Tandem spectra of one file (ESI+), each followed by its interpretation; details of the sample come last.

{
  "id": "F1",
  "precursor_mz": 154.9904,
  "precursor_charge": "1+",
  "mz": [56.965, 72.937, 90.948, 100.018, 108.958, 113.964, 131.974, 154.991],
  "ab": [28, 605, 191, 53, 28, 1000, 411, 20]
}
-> Likely inorganic or metal-containing ion. (p = 0.80). RT = 106 s

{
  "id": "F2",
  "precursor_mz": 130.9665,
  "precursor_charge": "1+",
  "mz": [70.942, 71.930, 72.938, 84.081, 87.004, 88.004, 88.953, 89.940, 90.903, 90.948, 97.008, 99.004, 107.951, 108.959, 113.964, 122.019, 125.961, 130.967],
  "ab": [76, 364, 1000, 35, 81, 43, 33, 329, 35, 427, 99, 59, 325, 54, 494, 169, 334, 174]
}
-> Likely inorganic or metal-containing ion. (p = 0.80). RT = 64 s

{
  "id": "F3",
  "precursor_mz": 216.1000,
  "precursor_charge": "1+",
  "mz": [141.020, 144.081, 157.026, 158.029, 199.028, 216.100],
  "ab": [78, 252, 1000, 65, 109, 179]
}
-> Best ion formula, uncertain: C11H15NNaO2+. (p = 0.68). RT = 103 s.
Peak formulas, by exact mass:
- 144.081 C10H10N+ (CH5NaO2 lost)
- 157.026 C8H6NaO2+ (C3H9N lost)
- 216.100 C11H15NNaO2+ (precursor)
Chance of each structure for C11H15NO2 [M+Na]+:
- 2-phenyl-2-(trimethylazaniumyl)acetate, C[N+](C)(C)C(C(=O)[O-])c1ccccc1: 0.10
- none of these: 0.90

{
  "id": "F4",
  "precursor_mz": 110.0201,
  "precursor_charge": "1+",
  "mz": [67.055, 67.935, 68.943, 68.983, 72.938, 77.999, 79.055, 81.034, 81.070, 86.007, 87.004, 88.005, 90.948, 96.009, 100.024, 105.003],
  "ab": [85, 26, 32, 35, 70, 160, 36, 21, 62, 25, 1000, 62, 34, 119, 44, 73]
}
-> Reads as magnesium adduct ion (MgC2H4N3O+). This scan alone may not settle the call. (p = 0.89). RT = 39 s

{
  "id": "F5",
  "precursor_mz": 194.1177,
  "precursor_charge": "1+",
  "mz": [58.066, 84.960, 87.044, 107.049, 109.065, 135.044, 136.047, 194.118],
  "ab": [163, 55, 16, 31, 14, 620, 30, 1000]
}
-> [M]+ of C11H16NO2; best candidate, uncertain: (4-carboxyphenyl)methyl-trimethylazanium, C[N+](C)(C)Cc1ccc(C(=O)O)cc1. (p = 0.57). RT = 124 s.
Peak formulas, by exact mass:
- 58.066 C3H8N+ (C8H8O2 lost)
- 107.049 C7H7O+ (C4H9NO lost)
- 135.044 C8H7O2+ (C3H9N lost)
- 194.118 C11H16NO2+ (precursor)
Chance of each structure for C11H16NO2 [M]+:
- (4-carboxyphenyl)methyl-trimethylazanium, C[N+](C)(C)Cc1ccc(C(=O)O)cc1: 0.57
- (3-carboxyphenyl)methyl-trimethylazanium, C[N+](C)(C)Cc1cccc(C(=O)O)c1: 0.06
- none of these: 0.37

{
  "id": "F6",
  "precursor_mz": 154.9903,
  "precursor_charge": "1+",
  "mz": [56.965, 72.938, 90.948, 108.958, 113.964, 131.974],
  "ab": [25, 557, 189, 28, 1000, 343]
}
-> Likely inorganic or metal-containing ion. (p = 0.80). RT = 75 s

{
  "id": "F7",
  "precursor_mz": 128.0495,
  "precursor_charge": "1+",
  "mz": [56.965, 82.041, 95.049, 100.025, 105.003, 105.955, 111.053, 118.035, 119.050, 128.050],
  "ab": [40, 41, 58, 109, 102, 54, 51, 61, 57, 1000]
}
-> Best ion formula, uncertain: C9H6N+. Another ion of the same compound would help confirm this. RT = 64 s

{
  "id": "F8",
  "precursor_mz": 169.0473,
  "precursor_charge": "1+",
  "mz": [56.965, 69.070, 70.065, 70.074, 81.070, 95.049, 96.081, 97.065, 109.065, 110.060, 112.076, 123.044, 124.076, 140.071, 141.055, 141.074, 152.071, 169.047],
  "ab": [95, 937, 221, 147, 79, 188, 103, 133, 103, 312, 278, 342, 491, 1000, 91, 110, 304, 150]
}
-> Small ions: 97.065 C6H9O+, 69.070 C5H9+. No confident formula. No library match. RT = 40 s

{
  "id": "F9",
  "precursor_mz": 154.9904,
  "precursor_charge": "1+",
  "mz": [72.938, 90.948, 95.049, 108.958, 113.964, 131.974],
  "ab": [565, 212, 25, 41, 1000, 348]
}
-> Likely inorganic or metal-containing ion. (p = 0.80). RT = 138 s

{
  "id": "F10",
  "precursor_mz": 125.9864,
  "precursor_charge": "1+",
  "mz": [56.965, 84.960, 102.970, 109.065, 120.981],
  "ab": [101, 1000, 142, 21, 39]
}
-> Reads as calcium adduct ion (CaC3H4NO2+). (p = 0.65). RT = 132 s

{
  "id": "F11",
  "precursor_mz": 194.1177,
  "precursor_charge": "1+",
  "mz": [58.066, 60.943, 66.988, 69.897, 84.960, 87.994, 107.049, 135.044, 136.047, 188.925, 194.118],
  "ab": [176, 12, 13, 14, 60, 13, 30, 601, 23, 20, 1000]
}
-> [M]+ of C11H16NO2; best candidate, uncertain: (4-carboxyphenyl)methyl-trimethylazanium, C[N+](C)(C)Cc1ccc(C(=O)O)cc1. (p = 0.57). RT = 94 s.
Peak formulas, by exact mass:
- 58.066 C3H8N+ (C8H8O2 lost)
- 107.049 C7H7O+ (C4H9NO lost)
- 135.044 C8H7O2+ (C3H9N lost)
- 194.118 C11H16NO2+ (precursor)
Chance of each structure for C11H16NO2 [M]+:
- (4-carboxyphenyl)methyl-trimethylazanium, C[N+](C)(C)Cc1ccc(C(=O)O)cc1: 0.57
- (3-carboxyphenyl)methyl-trimethylazanium, C[N+](C)(C)Cc1cccc(C(=O)O)c1: 0.06
- none of these: 0.37

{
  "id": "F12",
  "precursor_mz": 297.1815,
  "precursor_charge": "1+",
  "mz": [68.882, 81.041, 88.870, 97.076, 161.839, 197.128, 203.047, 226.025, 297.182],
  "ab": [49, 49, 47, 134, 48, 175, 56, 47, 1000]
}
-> Ion C15H25N2O4+, likely [M+H]+ of C15H24N2O4; structure open. This scan alone may not settle the call. (p = 0.80). RT = 119 s.
Peak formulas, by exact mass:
- 97.076 C5H9N2+
- 197.128 C10H17N2O2+ (C5H8O2 lost)
- 297.182 C15H25N2O4+ (precursor)

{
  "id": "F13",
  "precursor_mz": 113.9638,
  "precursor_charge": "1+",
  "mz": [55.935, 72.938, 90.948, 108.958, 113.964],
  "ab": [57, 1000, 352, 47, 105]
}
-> Likely inorganic or metal-containing ion. (p = 0.80). RT = 106 s

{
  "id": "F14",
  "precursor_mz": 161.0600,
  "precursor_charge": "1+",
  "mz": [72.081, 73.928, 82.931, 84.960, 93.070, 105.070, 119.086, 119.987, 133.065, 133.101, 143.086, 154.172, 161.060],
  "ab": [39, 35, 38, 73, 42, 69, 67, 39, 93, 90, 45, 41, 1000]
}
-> The ion is C10H9O2+. RT = 139 s

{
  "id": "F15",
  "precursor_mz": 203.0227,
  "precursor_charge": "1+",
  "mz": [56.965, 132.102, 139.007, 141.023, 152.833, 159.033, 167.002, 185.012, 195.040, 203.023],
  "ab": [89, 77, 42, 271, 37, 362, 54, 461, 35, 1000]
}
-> Reads as calcium adduct ion (CaC6H11O5+). (p = 0.80). RT = 41 s

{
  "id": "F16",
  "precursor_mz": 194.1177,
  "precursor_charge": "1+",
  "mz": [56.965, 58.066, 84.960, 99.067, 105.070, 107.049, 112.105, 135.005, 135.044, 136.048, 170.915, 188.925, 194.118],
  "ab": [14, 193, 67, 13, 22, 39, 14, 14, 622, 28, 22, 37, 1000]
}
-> [M]+ of C11H16NO2; best candidate, uncertain: (4-carboxyphenyl)methyl-trimethylazanium, C[N+](C)(C)Cc1ccc(C(=O)O)cc1. (p = 0.56). RT = 64 s.
Peak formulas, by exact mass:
- 58.066 C3H8N+ (C8H8O2 lost)
- 107.049 C7H7O+ (C4H9NO lost)
- 135.044 C8H7O2+ (C3H9N lost)
- 194.118 C11H16NO2+ (precursor)
Chance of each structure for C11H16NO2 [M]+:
- (4-carboxyphenyl)methyl-trimethylazanium, C[N+](C)(C)Cc1ccc(C(=O)O)cc1: 0.56
- (3-carboxyphenyl)methyl-trimethylazanium, C[N+](C)(C)Cc1cccc(C(=O)O)c1: 0.06
- none of these: 0.38

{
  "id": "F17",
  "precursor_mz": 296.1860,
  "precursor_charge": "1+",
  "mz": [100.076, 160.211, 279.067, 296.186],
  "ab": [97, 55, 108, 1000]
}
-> Best ion formula, uncertain: C16H26NO4+. RT = 140 s

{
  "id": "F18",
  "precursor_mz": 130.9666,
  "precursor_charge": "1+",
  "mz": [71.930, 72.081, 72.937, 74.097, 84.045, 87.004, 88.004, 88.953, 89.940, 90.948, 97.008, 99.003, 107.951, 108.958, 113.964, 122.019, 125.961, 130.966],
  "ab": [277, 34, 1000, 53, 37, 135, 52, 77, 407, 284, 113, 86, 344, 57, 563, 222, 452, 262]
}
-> Reads as iron adduct ion (FeC2H5NO2+). (p = 0.97). RT = 124 s

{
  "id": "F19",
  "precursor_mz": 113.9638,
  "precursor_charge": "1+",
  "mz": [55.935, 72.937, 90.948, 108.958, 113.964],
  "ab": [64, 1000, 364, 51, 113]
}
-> Likely inorganic or metal-containing ion. (p = 0.80). RT = 69 s

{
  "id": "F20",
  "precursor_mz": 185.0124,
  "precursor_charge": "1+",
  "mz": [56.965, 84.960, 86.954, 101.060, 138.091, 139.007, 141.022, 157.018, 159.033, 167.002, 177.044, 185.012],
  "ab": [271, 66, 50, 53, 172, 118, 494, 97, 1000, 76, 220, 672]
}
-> Reads as calcium adduct ion (CaC6H9O4+). (p = 0.71). RT = 42 s

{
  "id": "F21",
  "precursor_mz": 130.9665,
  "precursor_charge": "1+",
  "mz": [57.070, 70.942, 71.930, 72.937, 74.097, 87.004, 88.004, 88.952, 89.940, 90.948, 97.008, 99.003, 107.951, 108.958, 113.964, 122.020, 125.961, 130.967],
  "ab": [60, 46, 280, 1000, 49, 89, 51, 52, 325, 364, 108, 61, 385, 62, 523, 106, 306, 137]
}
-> Likely inorganic or metal-containing ion. (p = 0.80). RT = 94 s

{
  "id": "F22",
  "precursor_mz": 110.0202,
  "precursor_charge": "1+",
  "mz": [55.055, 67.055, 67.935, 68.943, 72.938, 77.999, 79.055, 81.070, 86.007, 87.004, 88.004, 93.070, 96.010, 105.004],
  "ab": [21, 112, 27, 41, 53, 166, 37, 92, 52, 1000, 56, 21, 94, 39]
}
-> Reads as magnesium adduct ion (MgC2H4N3O+). This scan alone may not settle the call. (p = 0.90). RT = 135 s

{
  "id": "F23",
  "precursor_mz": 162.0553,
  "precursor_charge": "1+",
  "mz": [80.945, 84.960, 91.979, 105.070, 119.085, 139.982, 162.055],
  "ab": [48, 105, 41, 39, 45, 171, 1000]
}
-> Best ion formula, uncertain: C9H8NO2+. This scan alone may not settle the call. RT = 136 s

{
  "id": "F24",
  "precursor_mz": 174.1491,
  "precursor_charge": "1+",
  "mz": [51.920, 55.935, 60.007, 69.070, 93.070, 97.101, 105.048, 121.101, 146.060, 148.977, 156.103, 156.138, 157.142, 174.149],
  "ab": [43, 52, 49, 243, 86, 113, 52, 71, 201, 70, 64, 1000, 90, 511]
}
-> [M+H]+ of C9H19NO2; best candidate, uncertain: 9-aminononanoic acid, NCCCCCCCCC(=O)O. (p = 0.64). RT = 105 s.
Peak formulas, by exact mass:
- 69.070 C5H9+ (C4H11NO2 lost)
- 93.070 C7H9+ (C2H11NO2 lost)
- 97.101 C7H13+ (C2H7NO2 lost)
- 121.101 C9H13+ (2 H2O + NH3 lost)
- 156.138 C9H18NO+ (H2O lost)
- 174.149 C9H20NO2+ (precursor)
Chance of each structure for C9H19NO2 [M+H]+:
- 9-aminononanoic acid, NCCCCCCCCC(=O)O: 0.64
- none of these: 0.36

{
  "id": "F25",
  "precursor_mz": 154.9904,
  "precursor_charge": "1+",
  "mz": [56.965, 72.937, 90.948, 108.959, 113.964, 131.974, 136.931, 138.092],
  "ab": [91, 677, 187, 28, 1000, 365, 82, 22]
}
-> Likely inorganic or metal-containing ion. (p = 0.80). RT = 44 s

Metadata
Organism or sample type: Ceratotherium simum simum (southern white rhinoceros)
Instrument: Q Exactive
Extract: methanol-water (1:1)
Method: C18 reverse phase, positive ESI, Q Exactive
Sex: female
Material: feces
Health: healthy
Latitude and longitude as deposited: 32.88 N, 117.23 W
Setting: zoo
Data set: SD Zoo - Rhino fecal samples 2019
Keywords: Rhino, fecal
Accession: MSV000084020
